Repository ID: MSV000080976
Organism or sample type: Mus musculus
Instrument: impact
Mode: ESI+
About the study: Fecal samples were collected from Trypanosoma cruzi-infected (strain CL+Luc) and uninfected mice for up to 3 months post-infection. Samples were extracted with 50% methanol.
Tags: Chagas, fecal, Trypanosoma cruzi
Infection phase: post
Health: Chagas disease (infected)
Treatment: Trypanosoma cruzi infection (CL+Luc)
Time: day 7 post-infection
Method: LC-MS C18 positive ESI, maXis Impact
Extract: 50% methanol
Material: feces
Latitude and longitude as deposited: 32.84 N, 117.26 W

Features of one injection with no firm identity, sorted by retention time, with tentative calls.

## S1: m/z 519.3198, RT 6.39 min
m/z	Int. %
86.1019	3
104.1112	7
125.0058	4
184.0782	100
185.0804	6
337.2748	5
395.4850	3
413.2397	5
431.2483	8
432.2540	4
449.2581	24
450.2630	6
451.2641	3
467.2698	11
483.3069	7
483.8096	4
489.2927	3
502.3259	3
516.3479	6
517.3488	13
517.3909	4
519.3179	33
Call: Tentative composition C25H48N2O7P+. This ion alone may not settle the call.
Assigned peaks: 184.0782: C12H10NO+; 413.2397: C17H38N2O7P+; 431.2483: C24H36N2O3P+ (CH12O4 lost); 449.2581: C24H38N2O4P+ (CH10O3 lost); 467.2698: C24H40N2O5P+ (CH8O2 lost); 519.3179: precursor

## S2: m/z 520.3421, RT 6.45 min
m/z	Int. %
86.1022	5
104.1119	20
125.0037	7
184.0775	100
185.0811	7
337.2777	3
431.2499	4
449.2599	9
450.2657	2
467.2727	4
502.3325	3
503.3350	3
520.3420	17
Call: C26H51NO7P+; most likely C26H50NO7P as [M+H]+. No structure assigned.
Assigned peaks: 184.0775: C12H10NO+; 520.3420: precursor

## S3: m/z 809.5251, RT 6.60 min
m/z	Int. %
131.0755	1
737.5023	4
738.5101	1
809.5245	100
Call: Tentative composition C39H78NaO15+. This ion alone may not settle the call.

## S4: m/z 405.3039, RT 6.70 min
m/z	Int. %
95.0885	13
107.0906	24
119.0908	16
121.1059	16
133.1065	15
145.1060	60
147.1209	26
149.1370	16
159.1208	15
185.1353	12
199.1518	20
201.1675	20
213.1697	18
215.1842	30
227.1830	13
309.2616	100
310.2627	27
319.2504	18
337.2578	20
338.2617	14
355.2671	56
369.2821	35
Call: The ion is C25H41O4+. A better scan would help confirm this. Much of the strong signal is not assigned to this ion.

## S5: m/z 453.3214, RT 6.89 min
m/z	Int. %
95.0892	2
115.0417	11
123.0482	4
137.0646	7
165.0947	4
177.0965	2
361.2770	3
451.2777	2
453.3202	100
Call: The ion is C24H46NaO6+. A better scan would help confirm this.

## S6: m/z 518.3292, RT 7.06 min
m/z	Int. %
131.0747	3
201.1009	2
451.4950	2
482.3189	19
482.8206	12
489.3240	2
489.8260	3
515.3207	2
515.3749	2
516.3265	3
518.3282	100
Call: Tentative composition C26H49NO7P+. A better scan would help confirm this.

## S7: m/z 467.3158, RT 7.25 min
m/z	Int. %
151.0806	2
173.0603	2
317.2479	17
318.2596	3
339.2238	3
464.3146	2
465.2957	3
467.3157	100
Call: Tentative composition C28H44NaO4+. A better scan would help confirm this.
Assigned peaks: 173.0603: C11H9O2+; 467.3157: precursor

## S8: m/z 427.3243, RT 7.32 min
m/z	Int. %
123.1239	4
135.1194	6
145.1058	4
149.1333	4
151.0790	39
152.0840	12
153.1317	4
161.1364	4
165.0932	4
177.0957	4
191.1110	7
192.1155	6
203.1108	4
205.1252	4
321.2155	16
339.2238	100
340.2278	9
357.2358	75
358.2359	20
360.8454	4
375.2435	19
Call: Tentative composition C28H43O3+. Much of the strong signal is not assigned to this ion.

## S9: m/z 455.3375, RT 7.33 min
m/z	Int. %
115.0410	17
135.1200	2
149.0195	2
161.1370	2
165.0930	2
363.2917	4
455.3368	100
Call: C24H48NaO6+; most likely C24H48O6 as [M+Na]+. No structure assigned. A better scan would help confirm this.
Assigned peaks: 115.0410: C5H7O3+; 165.0930: C10H13O2+; 455.3368: precursor

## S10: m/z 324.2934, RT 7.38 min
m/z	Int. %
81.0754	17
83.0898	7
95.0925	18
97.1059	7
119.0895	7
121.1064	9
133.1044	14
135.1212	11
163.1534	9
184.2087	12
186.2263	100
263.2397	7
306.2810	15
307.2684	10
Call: The ion is C20H38NO2+. Much of the strong signal is not assigned to this ion.

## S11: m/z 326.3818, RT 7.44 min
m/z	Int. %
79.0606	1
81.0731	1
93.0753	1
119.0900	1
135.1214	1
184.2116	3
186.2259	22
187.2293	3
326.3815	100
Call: The ion is C22H48N+. A better scan would help confirm this.

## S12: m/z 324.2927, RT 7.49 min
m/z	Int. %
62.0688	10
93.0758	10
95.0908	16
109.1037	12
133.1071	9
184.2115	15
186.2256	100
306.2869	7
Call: The ion is C20H38NO2+. Much of the strong signal is not assigned to this ion.

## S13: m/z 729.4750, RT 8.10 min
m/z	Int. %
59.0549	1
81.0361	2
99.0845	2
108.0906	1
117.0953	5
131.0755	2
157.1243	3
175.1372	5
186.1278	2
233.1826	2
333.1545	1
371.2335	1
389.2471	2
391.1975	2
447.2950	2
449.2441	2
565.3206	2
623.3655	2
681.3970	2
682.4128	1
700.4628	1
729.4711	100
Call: No formula scored well. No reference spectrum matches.

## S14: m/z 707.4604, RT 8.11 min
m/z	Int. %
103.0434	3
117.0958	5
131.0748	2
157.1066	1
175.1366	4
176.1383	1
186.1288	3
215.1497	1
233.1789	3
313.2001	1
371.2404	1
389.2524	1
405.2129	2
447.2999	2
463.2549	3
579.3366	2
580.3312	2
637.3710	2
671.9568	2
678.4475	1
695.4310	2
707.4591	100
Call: Tentative composition C34H68NaO13+. A better scan would help confirm this.

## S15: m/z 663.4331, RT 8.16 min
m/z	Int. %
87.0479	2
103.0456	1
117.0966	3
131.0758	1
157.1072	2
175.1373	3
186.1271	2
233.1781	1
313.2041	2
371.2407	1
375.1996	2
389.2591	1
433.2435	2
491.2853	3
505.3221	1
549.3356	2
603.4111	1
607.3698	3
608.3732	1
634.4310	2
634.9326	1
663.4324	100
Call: Precursor loses C4H8 to 607.3698, C2H4O2 to 603.4111. No formula scored well. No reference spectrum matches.

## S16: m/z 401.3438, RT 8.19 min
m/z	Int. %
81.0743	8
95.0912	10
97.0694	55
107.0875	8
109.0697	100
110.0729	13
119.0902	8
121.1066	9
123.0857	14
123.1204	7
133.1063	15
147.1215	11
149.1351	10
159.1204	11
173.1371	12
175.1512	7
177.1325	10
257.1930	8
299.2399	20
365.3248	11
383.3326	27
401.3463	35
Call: C27H45O2+; most likely C27H44O2 as [M+H]+. No structure assigned. Much of the strong signal is not assigned to this ion.

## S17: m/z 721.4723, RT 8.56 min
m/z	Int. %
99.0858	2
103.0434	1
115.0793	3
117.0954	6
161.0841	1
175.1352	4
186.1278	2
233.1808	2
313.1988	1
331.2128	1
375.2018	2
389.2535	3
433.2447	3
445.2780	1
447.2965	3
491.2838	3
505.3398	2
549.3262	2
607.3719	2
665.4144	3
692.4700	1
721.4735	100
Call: Precursor loses C4H8 to 665.4144. No formula scored well. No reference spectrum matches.

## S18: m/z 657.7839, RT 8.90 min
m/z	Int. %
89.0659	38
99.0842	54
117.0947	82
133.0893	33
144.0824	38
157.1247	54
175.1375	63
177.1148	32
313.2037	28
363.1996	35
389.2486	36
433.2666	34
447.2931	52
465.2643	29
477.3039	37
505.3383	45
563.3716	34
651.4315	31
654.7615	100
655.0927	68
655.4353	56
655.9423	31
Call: No formula scored well. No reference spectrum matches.

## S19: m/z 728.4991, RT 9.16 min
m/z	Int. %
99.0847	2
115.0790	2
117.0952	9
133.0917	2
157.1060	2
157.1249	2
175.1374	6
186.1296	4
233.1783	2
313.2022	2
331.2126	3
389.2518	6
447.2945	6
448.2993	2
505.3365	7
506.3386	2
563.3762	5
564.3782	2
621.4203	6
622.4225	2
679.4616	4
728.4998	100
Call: No formula scored well. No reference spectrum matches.

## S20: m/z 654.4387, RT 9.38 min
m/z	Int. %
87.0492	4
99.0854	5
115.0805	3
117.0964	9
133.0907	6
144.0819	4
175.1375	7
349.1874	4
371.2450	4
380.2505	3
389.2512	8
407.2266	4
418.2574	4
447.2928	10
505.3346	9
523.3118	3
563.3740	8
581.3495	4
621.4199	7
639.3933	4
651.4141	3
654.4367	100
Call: Precursor loses C3H9NO2 to 563.3740. No formula scored well. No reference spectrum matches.

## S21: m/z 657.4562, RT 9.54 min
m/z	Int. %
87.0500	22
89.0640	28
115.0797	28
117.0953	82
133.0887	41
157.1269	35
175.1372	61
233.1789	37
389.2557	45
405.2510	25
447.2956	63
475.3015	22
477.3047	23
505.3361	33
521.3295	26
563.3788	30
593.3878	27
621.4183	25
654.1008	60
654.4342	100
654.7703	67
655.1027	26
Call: Tentative composition C34H66NaO10+. The call may need more than this one scan. Much of the strong signal is not assigned to this ion.

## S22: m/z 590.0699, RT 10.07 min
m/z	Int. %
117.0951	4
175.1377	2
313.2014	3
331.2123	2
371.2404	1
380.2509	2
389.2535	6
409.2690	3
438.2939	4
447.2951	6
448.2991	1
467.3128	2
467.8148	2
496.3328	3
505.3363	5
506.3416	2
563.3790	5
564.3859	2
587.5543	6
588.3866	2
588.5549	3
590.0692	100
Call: Reads as inorganic or metal-containing ion. A better scan would help confirm this.
